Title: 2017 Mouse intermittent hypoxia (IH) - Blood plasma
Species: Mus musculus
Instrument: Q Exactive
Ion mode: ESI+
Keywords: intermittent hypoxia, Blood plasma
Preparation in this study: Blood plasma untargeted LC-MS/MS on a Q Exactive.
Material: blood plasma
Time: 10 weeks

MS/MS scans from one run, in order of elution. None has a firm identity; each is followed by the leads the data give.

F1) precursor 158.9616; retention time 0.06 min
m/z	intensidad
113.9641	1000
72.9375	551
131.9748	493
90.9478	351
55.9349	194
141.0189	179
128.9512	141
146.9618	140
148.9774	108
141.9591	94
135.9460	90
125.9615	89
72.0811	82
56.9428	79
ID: Reads as inorganic or metal-containing ion.

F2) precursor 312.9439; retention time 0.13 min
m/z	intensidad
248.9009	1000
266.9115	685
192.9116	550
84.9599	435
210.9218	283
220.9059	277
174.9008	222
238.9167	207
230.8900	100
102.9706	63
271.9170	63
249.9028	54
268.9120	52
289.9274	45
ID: Reads as inorganic or metal-containing ion.

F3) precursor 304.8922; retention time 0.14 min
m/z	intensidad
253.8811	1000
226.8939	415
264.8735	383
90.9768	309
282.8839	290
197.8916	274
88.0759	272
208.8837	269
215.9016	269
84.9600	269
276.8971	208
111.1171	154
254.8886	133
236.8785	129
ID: Reads as inorganic or metal-containing ion.

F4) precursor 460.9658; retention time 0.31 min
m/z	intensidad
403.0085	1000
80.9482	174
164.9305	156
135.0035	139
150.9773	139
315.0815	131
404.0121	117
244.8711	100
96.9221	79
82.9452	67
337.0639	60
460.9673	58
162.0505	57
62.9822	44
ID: Reads as inorganic or metal-containing ion.

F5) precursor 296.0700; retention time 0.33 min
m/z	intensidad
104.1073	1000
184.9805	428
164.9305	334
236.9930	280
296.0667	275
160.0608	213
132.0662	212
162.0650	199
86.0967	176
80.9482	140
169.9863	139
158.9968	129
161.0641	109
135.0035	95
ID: Small ions: 132.0662 C5H10NO3+, 86.0967 C5H12N+. Often a marker: 86.0967 (leucine or isoleucine immonium); isomers are possible. No formula scored well. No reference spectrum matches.

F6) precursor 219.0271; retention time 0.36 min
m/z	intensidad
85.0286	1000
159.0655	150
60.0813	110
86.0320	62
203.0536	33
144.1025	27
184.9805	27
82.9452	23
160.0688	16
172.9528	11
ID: Small ions: 85.0286 C4H5O2+. Often a marker: 85.0286 (the acylcarnitine marker); isomers are possible. No formula scored well. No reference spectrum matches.

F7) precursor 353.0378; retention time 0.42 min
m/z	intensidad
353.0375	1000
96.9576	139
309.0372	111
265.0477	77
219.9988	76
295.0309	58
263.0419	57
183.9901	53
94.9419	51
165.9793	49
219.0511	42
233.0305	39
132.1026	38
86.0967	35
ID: Reads as metal adduct ion.

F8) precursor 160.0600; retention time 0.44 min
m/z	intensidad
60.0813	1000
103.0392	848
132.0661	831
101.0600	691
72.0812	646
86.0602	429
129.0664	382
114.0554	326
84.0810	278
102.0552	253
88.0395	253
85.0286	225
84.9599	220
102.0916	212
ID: Best ion formula, uncertain: C6H10NO4+. Possibly formed in the source.
Annotated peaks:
m/z 132.0661 C5H10NO3+ (CO lost)
m/z 114.0554 C5H8NO2+ (CH2O2 lost)
m/z 103.0392 C4H7O3+ (C2H3NO lost)
m/z 102.0552 C4H8NO2+ (C2H2O2 lost)
m/z 101.0600 C5H9O2+ (CHNO2 lost)
m/z 88.0395 C3H6NO2+ (C3H4O2 lost)
m/z 86.0602 C4H8NO+ (C2H2O3 lost)
m/z 85.0286 C4H5O2+ (C2H5NO2 lost)
m/z 72.0812 C4H10N+ (C2O4 lost)
m/z 60.0813 C3H10N+ (C3O4 lost)

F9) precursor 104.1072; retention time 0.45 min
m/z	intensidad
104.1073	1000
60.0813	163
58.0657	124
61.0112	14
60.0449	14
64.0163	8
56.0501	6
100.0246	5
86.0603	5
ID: Tentatively Choline, C[N+](C)(C)CCO or a related isomer (C5H14NO, [M]+).
Ranked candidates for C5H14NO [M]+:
Choline, C[N+](C)(C)CCO (0.47)
something else (0.53)
Annotated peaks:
m/z 104.1073 C5H14NO+ (precursor)
m/z 60.0813 C3H10N+ (C2H4O lost)
m/z 60.0449 C2H6NO+ (C3H8 lost)
m/z 58.0657 C3H8N+ (C2H6O lost)

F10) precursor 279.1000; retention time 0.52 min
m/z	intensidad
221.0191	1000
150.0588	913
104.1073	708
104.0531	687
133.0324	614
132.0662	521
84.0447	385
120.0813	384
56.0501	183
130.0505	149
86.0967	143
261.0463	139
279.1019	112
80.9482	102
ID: Ion formula C10H19N2O5S+; adduct and structure open. Likely class: Carboxylic acids and derivatives.
Annotated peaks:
m/z 279.1019 C10H19N2O5S+ (precursor)
m/z 150.0588 C5H12NO2S+
m/z 133.0324 C5H9O2S+
m/z 132.0662 C5H10NO3+
m/z 130.0505 C5H8NO3+
m/z 120.0813 C8H10N+
m/z 104.1073 C5H14NO+
m/z 104.0531 C4H10NS+
m/z 86.0967 C5H12N+
m/z 84.0447 C4H6NO+
m/z 56.0501 C3H6N+

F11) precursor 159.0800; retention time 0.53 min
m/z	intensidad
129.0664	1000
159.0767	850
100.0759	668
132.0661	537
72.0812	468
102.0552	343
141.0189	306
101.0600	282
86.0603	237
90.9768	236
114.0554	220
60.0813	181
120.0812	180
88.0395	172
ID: No formula scored well. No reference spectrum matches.

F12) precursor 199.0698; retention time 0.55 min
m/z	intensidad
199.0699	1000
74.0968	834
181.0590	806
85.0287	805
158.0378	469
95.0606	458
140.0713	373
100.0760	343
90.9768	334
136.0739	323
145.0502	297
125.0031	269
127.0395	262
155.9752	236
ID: Losses from the precursor: H2O to 181.0590. Small ions: 95.0606 C5H7N2+, 85.0287 C4H5O2+, 74.0968 C4H12N+. No formula scored well. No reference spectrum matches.

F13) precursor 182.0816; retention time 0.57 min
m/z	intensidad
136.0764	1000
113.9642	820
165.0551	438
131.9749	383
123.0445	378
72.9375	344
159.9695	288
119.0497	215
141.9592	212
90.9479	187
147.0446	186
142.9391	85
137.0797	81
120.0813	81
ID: C9H11NO3, seen as [M+H]+; assigned to Tyrosine, NC(Cc1ccc(O)cc1)C(=O)O. Some main peaks are unassigned, so the spectrum may be mixed.

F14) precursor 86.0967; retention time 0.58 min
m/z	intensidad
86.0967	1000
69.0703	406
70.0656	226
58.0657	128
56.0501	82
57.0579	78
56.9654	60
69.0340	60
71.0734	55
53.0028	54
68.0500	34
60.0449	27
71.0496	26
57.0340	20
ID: [M+H]+ of C5H11N; best candidate, uncertain: Piperidine, C1CCNCC1.
Ranked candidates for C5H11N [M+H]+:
Piperidine, C1CCNCC1 (0.66)
pentan-2-imine, CCCC(C)=N (0.09)
something else (0.25)
Annotated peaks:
m/z 86.0967 C5H12N+ (precursor)
m/z 70.0656 C4H8N+ (CH4 lost)
m/z 69.0703 C5H9+ (NH3 lost)
m/z 58.0657 C3H8N+ (C2H4 lost)
m/z 56.0501 C3H6N+ (C2H6 lost)

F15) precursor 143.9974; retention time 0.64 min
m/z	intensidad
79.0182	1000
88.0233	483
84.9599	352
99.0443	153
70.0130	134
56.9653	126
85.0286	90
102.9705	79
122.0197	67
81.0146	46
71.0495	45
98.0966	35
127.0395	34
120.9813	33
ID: Small ions: 79.0182 C5H3O+. No formula scored well. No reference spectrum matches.

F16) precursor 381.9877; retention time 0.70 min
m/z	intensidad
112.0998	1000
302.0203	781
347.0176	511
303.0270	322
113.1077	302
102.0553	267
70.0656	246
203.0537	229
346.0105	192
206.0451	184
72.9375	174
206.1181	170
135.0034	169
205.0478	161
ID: Losses from the precursor: HCl to 346.0105, HPO3 to 302.0203. Small ions: 113.1077 C6H13N2+, 102.0553 C4H8NO2+, 70.0656 C4H8N+. Often a marker: 70.0656 (proline immonium); isomers are possible. No formula scored well. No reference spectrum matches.

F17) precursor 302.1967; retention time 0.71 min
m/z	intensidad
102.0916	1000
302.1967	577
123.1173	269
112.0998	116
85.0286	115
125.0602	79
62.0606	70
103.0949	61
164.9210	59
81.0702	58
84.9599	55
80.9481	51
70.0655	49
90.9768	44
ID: [M+H]+ of C15H27NO5; best candidate, uncertain: CC1(C)CC(OC(=O)CCC(=O)O)CC(C)(C)N1CCO.
Ranked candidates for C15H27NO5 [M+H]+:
CC1(C)CC(OC(=O)CCC(=O)O)CC(C)(C)N1CCO (0.59)
something else (0.41)
Annotated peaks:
m/z 302.1967 C15H28NO5+ (precursor)
m/z 125.0602 C7H9O2+
m/z 123.1173 C9H15+
m/z 102.0916 C5H12NO+
m/z 85.0286 C4H5O2+
m/z 81.0702 C6H9+
m/z 70.0655 C4H8N+
m/z 62.0606 C2H8NO+

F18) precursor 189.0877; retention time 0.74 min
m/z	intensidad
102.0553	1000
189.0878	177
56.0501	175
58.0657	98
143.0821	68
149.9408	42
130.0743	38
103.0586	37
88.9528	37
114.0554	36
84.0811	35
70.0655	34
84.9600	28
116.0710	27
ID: [M+H]+ of C7H12N2O4; best candidate, uncertain: 2-[3-(carboxymethyl)imidazolidin-1-yl]acetic acid, O=C(O)CN1CCN(CC(=O)O)C1.
Ranked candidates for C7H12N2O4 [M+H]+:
2-[3-(carboxymethyl)imidazolidin-1-yl]acetic acid, O=C(O)CN1CCN(CC(=O)O)C1 (0.63)
something else (0.37)
Annotated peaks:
m/z 189.0878 C7H13N2O4+ (precursor)
m/z 143.0821 C6H11N2O2+ (CH2O2 lost)
m/z 102.0553 C4H8NO2+ (C3H5NO2 lost)
m/z 58.0657 C3H8N+
m/z 56.0501 C3H6N+

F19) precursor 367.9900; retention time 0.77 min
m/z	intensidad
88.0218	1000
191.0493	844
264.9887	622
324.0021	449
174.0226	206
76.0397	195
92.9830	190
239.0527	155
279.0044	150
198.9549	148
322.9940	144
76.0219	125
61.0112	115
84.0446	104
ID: Small ions: 84.0446 C4H6NO+, 76.0397 C2H6NO2+. No formula scored well. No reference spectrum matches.

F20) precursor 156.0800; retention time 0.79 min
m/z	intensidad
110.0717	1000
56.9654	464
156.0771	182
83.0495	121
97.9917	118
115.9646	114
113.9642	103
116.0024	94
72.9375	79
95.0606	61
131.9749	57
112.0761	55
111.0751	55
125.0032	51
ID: Best ion formula, uncertain: C11H10N+. The call may need more than this one scan.

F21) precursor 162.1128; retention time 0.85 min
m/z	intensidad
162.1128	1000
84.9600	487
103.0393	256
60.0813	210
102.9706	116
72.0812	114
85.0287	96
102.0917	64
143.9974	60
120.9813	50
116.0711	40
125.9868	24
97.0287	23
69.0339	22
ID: Ion formula C7H16NO3+; adduct and structure open.
Annotated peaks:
m/z 162.1128 C7H16NO3+ (precursor)
m/z 116.0711 C5H10NO2+ (C2H6O lost)
m/z 103.0393 C4H7O3+ (C3H9N lost)
m/z 102.0917 C5H12NO+ (C2H4O2 lost)
m/z 85.0287 C4H5O2+ (C3H11NO lost)
m/z 72.0812 C4H10N+ (C3H6O3 lost)
m/z 69.0339 C4H5O+ (C3H11NO2 lost)
m/z 60.0813 C3H10N+

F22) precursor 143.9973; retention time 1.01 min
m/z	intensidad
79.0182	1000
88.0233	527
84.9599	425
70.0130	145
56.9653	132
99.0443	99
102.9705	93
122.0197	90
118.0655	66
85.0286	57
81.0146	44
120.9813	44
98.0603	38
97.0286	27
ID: Small ions: 79.0182 C5H3O+. No formula scored well. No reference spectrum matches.

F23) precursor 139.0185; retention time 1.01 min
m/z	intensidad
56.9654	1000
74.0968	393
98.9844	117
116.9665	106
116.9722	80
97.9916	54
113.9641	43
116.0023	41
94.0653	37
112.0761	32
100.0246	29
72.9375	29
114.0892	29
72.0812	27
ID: Reads as calcium adduct ion (CaC4H7N2O+).

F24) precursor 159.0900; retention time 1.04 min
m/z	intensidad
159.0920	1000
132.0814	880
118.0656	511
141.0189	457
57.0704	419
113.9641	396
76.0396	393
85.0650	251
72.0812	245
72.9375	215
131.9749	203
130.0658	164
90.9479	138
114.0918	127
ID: Small ions: 76.0396 C2H6NO2+, 57.0704 C4H9+. No formula scored well. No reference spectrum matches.

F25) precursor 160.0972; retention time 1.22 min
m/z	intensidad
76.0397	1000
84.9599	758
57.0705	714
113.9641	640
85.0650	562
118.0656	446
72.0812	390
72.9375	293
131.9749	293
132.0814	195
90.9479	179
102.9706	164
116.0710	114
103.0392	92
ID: C7H14NO3+; most likely C7H13NO3 as [M+H]+. No structure assigned. Some main peaks are unassigned, so the spectrum may be mixed.

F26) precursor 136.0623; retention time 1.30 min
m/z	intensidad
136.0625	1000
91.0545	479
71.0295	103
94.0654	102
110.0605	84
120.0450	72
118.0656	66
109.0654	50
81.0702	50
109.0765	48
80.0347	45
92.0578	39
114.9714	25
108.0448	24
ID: Best ion formula, uncertain: C5H6N5+.

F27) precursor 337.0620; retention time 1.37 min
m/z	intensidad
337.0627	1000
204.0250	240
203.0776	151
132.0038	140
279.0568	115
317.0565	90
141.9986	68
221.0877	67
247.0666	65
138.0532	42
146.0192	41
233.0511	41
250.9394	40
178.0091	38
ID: Losses from the precursor: HF to 317.0565. No formula scored well. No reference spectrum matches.

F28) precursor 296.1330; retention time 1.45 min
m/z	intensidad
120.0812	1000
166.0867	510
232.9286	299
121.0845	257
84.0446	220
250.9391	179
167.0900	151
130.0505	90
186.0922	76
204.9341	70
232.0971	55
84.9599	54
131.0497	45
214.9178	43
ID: Small ions: 130.0505 C5H8NO3+, 120.0812 C8H10N+, 84.0446 C4H6NO+. Often a marker: 120.0812 (phenylalanine immonium), 84.0446 (glutamate or glutamine fragment); isomers are possible. Tentative formulas, best first: C15H22NO3S+ (57% of fragment height); C11H22NO8+ (44% of fragment height). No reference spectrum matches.

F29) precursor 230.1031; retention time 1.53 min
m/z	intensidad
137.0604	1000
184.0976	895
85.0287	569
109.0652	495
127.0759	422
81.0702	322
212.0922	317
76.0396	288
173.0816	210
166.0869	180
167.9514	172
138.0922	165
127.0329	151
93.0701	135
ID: Tentatively the lipid FA 8:2;O2 amide of glycine (C10H15NO5, [M+H]+).
Annotated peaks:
m/z 212.0922 C10H14NO4+ (H2O lost)
m/z 184.0976 C9H14NO3+ (CH2O2 lost)
m/z 173.0816 C8H13O4+ (C2H3NO lost)
m/z 166.0869 C9H12NO2+ (CH2O2 + H2O lost)
m/z 138.0922 C8H12NO+ (C2H4O4 lost)
m/z 137.0604 C8H9O2+ (C2H7NO3 lost)
m/z 127.0759 C7H11O2+
m/z 109.0652 C7H9O+
m/z 93.0701 C7H9+
m/z 85.0287 C4H5O2+
m/z 81.0702 C6H9+
m/z 76.0396 C2H6NO2+
